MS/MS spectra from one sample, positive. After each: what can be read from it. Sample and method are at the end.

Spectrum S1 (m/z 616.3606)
STRONG | 518.3839 [C31H52NO5+ loss of H3PO4],616.3614 [C31H55NO9P+ precursor]
MEDIUM | 156.1018 [C8H14NO2+],220.1697 [C14H22NO+],294.2064 [C17H28NO3+],482.3620,500.3734,580.3392 [C31H51NO7P+ loss of 2 H2O]
WEAK | 81.0704 [C6H9+],93.0703 [C7H9+],95.0860 [C7H11+],107.0859 [C8H11+],110.0969 [C7H12N+],113.0964 [C7H13O+],124.1122 [C8H14N+],133.1012,138.0912 [C8H12NO+],192.1741 [C13H22N+],266.2114 [C16H28NO2+],408.3262,426.3375 [C28H44NO2+ loss of C3H11O7P],598.3526 [C31H53NO8P+ loss of H2O]
-> Best ion formula, uncertain: C31H55NO9P+. This ion alone may not settle the call. It comes off at 602 s.

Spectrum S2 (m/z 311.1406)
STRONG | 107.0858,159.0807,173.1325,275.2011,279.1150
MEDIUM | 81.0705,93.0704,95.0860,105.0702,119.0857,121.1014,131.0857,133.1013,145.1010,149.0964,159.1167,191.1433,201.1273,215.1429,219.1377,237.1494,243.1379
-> Neutral losses: CH4O to 279.1150. Small ions: 173.1325 C13H17+, 159.1167 C12H15+, 149.0964 C10H13O+, 131.0857 C10H11+, 121.1014 C9H13+, 119.0857 C9H11+, 107.0858 C8H11+, 105.0702 C8H9+, 95.0860 C7H11+, 93.0704 C7H9+, 81.0705 C6H9+. No confident formula. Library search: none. It comes off at 602 s.

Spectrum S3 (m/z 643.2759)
STRONG | 625.4654,643.2751 [C35H39N4O8+ precursor]
MEDIUM | 79.0548 [C6H7+],81.0705 [C6H9+],91.0548 [C7H7+],93.0704 [C7H9+],95.0862 [C7H11+],105.0702 [C8H9+],107.0859 [C8H11+],109.1016 [C8H13+],119.0857 [C9H11+],121.1013 [C9H13+],131.0858 [C10H11+],133.1013,159.1171 [C12H15+],164.1068 [C10H14NO+],182.1175 [C10H16NO2+],439.2161 [C29H29NO3+•],483.2036,570.2463,599.2873 [C34H39N4O6+ loss of CO2],607.4547
-> Likely formula C35H38N4O8 ([M+H]+, ion C35H39N4O8+). This scan alone may not settle the call. It comes off at 603 s.

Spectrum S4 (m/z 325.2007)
STRONG | 209.1171 [C12H17O3+ loss of C6H12O2],237.1119 [C13H17O4+ loss of C5H12O]
MEDIUM | 269.1381 [C14H21O5+ loss of C4H8]
WEAK | 111.0443 [C6H7O2+],115.0391,125.0598,135.0442,149.0961,153.0545 [C8H9O3+ loss of C10H20O2],163.0388,163.1116,177.0909,181.0494 [C9H9O4+ loss of C9H20O],181.1221,191.1065 [C12H15O2+ loss of C6H14O3],219.1014,251.1275,293.1745 [C17H25O4+ loss of CH4O],325.2008 [C18H29O5+ precursor]
-> Likely formula C18H28O5 ([M+H]+, ion C18H29O5+). It comes off at 604 s.

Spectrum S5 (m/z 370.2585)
STRONG | 209.1166,237.1120,289.1429
MEDIUM | 81.0705 [C6H9+],107.0858 [C8H11+],109.1018 [C8H13+],119.0859 [C9H11+],131.0857 [C10H11+],133.1015,145.1014,159.1169 [C12H15+],173.0966,173.1333 [C13H17+ loss of C7H19NO5],187.1110,201.1276 [C14H17O+ loss of C6H19NO4],219.1385,229.1222,261.1488,269.1373,293.1764 [C17H25O4+ loss of C3H11NO],321.1726,325.2016 [C18H29O5+ loss of C2H7N]
-> Likely formula C20H32O5 ([M+NH4]+, ion C20H36NO5+). It comes off at 605 s.

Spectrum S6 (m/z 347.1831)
STRONG | 347.1833 [C18H28NaO5+ precursor]
MEDIUM | 81.0705 [C6H9+],95.0860 [C7H11+],109.1014 [C8H13+],119.0857 [C9H11+],145.1013,227.1430 [C16H19O+ loss of C2H9NaO4],243.1378 [C16H19O2+ loss of C2H9NaO3],255.1383 [C17H19O2+ loss of CH9NaO3],287.1640 [C18H23O3+ loss of H5NaO2],315.1592
WEAK | 93.0704 [C7H9+],105.0703 [C8H9+],107.0858 [C8H11+],121.1014 [C9H13+],149.0963 [C10H13O+ loss of C8H15NaO4],157.1010,159.1166 [C12H15+ loss of C6H13NaO5],161.0959 [C11H13O+ loss of C7H15NaO4],171.1169 [C13H15+ loss of C5H13NaO5],213.1274 [C15H17O+ loss of C3H11NaO4],315.1959
-> Best ion formula, uncertain: C18H28NaO5+. It comes off at 605 s.

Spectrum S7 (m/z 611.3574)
STRONG | 161.0961 [C11H13O+],557.3271 [C36H45O5+ loss of 3 H2O]
MEDIUM | 81.0705 [C6H9+],93.0704 [C7H9+],95.0497 [C6H7O+],105.0703 [C8H9+],107.0860 [C8H11+],109.1018 [C8H13+],119.0860 [C9H11+],121.1015 [C9H13+],135.0806 [C9H11O+],145.1012,147.0804 [C10H11O+],147.1169 [C11H15+],149.0963 [C10H13O+],159.0804 [C11H11O+],159.1168 [C12H15+],163.1117 [C11H15O+],184.0733 [C9H12O4+•],429.2426,521.3066 [C36H41O3+ loss of H10O5],539.3163 [C36H43O4+ loss of H8O4]
-> Best ion formula, uncertain: C36H51O8+. It comes off at 605 s.

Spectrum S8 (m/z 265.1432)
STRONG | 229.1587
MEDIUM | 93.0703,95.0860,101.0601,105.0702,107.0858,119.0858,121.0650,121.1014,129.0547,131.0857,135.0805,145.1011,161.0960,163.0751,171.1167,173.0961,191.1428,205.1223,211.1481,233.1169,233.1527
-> Neutral losses: CH4O to 233.1169, C2H4O2 to 205.1223, C2H2O3 to 191.1428, C6H10O4 to 119.0858. Small ions: 171.1167 C13H15+, 135.0805 C9H11O+, 131.0857 C10H11+, 129.0547 C6H9O3+, 121.1014 C9H13+, 121.0650 C8H9O+, 119.0858 C9H11+, 107.0858 C8H11+, 105.0702 C8H9+, 101.0601 C5H9O2+, 95.0860 C7H11+, 93.0703 C7H9+. No confident formula. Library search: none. It comes off at 605 s.

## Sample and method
Source given for the study: environmental samples
Mass spectrometer: Q Exactive
Preparation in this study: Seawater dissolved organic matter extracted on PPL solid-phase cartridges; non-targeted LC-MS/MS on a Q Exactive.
Extract: PPL solid-phase extraction
Material: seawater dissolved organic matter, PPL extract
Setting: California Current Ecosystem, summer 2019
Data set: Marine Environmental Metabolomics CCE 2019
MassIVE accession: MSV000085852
